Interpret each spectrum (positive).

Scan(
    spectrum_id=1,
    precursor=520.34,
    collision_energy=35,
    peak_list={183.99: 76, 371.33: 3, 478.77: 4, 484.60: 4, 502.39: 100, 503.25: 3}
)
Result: Tentative composition C26H51NO7P+. This scan alone may not settle the call. The spectrum may be mixed. Elutes at 5232 s.

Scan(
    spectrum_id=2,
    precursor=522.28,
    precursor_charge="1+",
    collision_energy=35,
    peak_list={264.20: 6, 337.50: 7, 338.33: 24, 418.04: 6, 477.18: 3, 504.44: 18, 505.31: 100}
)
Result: Tentative composition C24H45NO9P+. This spectrum alone may not be enough to confirm it. Elutes at 5243 s.

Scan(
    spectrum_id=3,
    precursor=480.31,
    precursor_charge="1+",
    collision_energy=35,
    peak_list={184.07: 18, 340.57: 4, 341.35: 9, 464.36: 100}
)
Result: Tentative composition C23H47NO7P+. This spectrum alone may not be enough to confirm it. Elutes at 5257 s.

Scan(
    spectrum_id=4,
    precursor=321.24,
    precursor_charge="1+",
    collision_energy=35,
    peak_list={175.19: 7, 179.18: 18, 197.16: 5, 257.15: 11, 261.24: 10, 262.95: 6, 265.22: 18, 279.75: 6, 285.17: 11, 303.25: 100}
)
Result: Tentative composition C20H33O3+. This spectrum alone may not be enough to confirm it. Elutes at 5269 s.

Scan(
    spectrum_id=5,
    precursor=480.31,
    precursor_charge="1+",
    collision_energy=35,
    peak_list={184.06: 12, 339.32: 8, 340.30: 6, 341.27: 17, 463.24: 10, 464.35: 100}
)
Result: Tentative composition C23H47NO7P+. This spectrum alone may not be enough to confirm it. Elutes at 5277 s.

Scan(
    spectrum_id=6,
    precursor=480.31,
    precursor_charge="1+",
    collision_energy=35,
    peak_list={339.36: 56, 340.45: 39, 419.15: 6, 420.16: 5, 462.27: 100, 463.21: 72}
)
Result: Tentative composition C23H47NO7P+. This scan alone may not settle the call. Elutes at 5281 s.

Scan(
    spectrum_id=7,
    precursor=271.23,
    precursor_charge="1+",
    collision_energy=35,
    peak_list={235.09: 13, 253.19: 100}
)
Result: Tentative composition C16H31O3+. This spectrum alone may not be enough to confirm it. Elutes at 5287 s.

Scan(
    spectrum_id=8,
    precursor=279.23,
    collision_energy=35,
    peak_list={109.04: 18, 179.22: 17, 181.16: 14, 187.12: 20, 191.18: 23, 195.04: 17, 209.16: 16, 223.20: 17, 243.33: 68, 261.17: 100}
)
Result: Tentative composition C18H31O2+. Another ion of the same compound would help confirm this. Elutes at 5230 s.

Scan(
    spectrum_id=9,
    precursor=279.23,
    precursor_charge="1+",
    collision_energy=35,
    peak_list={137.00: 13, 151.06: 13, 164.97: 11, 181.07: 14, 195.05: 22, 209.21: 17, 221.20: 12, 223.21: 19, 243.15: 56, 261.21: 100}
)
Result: Tentative composition C18H31O2+. This spectrum alone may not be enough to confirm it. Elutes at 5259 s.

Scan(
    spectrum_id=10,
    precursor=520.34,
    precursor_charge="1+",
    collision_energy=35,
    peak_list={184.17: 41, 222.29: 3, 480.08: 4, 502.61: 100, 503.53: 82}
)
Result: Tentative composition C26H51NO7P+. This spectrum alone may not be enough to confirm it. Elutes at 5284 s.

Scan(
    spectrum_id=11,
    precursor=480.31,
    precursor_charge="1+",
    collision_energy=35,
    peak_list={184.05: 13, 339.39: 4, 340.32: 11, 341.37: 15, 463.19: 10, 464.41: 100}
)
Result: Tentative composition C23H47NO7P+. This scan alone may not settle the call. Elutes at 5281 s.

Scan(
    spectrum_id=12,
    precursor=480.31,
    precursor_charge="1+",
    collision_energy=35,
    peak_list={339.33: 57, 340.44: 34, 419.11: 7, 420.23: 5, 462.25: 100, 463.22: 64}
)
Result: Tentative composition C23H47NO7P+. This scan alone may not settle the call. Elutes at 5283 s.

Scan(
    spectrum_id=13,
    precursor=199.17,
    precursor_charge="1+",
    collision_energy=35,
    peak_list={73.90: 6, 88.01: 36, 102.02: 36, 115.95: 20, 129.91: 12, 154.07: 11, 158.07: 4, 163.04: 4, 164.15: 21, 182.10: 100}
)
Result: Tentative composition C12H23O2+. This spectrum alone may not be enough to confirm it. Elutes at 5245 s.

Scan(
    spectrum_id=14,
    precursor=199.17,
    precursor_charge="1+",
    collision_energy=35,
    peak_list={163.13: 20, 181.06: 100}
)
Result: Tentative composition C12H23O2+. This spectrum alone may not be enough to confirm it. The spectrum may be mixed. Elutes at 5261 s.

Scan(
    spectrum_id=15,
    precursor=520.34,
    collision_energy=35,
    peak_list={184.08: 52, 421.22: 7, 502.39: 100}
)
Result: Tentative composition C26H51NO7P+. This scan alone may not settle the call. The spectrum may be mixed. Elutes at 5236 s.

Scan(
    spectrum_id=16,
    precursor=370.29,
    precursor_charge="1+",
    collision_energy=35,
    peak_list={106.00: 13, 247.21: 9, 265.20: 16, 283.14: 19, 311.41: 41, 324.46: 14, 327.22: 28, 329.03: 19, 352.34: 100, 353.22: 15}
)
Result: Tentative composition C21H40NO4+. This spectrum alone may not be enough to confirm it. Elutes at 5229 s.

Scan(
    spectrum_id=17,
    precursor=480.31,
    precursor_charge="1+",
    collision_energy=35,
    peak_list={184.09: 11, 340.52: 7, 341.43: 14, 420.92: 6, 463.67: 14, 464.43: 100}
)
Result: Tentative composition C23H47NO7P+. This scan alone may not settle the call. Elutes at 5281 s.

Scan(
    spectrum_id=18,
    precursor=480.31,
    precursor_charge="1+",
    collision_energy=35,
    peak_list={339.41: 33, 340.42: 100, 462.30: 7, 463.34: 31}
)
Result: Tentative composition C23H47NO7P+. This spectrum alone may not be enough to confirm it. Elutes at 5256 s.

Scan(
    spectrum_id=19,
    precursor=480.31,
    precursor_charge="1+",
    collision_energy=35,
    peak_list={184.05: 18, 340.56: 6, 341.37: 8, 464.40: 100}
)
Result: Tentative composition C23H47NO7P+. This spectrum alone may not be enough to confirm it. Elutes at 5253 s.

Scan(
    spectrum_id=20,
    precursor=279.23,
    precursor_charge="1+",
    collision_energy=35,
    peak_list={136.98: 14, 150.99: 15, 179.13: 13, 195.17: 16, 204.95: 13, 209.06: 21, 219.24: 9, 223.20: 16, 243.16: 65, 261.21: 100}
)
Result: Tentative composition C18H31O2+. Another ion of the same compound would help confirm this. Elutes at 5234 s.

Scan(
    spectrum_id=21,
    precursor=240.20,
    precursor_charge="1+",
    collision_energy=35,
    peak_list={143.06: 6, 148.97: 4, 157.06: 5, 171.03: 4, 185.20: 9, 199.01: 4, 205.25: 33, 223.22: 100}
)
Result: Tentative composition C14H26NO2+. This spectrum alone may not be enough to confirm it. Elutes at 5229 s.

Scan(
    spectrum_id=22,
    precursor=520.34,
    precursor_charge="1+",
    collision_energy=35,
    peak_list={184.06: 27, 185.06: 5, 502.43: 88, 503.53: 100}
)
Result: Tentative composition C26H51NO7P+. This spectrum alone may not be enough to confirm it. Elutes at 5285 s.

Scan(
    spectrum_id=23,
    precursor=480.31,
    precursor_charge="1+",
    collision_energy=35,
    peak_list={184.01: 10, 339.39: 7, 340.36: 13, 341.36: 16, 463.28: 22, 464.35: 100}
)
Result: Tentative composition C23H47NO7P+. This spectrum alone may not be enough to confirm it. Elutes at 5280 s.

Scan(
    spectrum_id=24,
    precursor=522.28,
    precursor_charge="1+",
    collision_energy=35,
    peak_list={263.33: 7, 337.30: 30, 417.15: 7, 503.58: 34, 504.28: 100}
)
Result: Tentative composition C24H45NO9P+. This spectrum alone may not be enough to confirm it. Elutes at 5274 s.

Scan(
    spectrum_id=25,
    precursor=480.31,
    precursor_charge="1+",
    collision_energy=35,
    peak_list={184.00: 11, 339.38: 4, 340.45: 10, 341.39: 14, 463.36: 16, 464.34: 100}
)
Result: Tentative composition C23H47NO7P+. This spectrum alone may not be enough to confirm it. Elutes at 5279 s.

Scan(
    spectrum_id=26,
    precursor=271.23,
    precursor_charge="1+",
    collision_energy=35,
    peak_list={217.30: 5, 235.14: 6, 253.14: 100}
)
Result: Tentative composition C16H31O3+. This spectrum alone may not be enough to confirm it. Elutes at 5285 s.

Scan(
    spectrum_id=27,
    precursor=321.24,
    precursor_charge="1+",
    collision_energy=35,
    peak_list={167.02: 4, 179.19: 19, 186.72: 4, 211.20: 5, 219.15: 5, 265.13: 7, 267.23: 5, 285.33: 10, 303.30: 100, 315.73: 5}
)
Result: Tentative composition C20H33O3+. This spectrum alone may not be enough to confirm it. Elutes at 5271 s.

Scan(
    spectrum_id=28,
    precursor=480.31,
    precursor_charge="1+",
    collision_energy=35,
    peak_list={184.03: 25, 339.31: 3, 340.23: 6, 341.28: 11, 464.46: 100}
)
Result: Tentative composition C23H47NO7P+. This spectrum alone may not be enough to confirm it. Elutes at 5255 s.

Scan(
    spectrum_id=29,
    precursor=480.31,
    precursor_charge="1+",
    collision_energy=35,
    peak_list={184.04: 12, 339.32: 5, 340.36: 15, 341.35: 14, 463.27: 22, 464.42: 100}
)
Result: Tentative composition C23H47NO7P+. This spectrum alone may not be enough to confirm it. Elutes at 5278 s.

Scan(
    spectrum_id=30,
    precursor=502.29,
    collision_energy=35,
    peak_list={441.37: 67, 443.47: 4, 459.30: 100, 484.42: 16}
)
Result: Tentative composition C23H46NNaO7P+. Another ion of the same compound would help confirm this. Elutes at 5280 s.

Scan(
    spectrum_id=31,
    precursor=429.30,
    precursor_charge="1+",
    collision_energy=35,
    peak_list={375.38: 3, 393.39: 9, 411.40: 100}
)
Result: Tentative composition C27H41O4+. This spectrum alone may not be enough to confirm it. Elutes at 5253 s.

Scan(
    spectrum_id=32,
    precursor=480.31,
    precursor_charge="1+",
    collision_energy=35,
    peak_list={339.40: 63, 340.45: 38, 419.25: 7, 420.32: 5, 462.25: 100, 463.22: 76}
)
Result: Tentative composition C23H47NO7P+. This scan alone may not settle the call. Elutes at 5285 s.

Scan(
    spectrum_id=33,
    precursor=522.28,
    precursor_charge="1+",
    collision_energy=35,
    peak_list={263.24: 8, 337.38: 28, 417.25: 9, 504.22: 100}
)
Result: Tentative composition C24H45NO9P+. This spectrum alone may not be enough to confirm it. Elutes at 5250 s.

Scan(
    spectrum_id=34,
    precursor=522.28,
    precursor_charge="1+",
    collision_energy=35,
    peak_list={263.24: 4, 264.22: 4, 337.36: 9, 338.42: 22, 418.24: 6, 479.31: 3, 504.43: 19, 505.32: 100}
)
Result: Tentative composition C24H45NO9P+. This spectrum alone may not be enough to confirm it. Elutes at 5245 s.

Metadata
Listed for the study as a whole: food metagenome, blank sample
Instrument: LTQ-FT (Thermo Fisher Scientific)
This injection: food: Cheese (Parmesan); organism: food metagenome
Data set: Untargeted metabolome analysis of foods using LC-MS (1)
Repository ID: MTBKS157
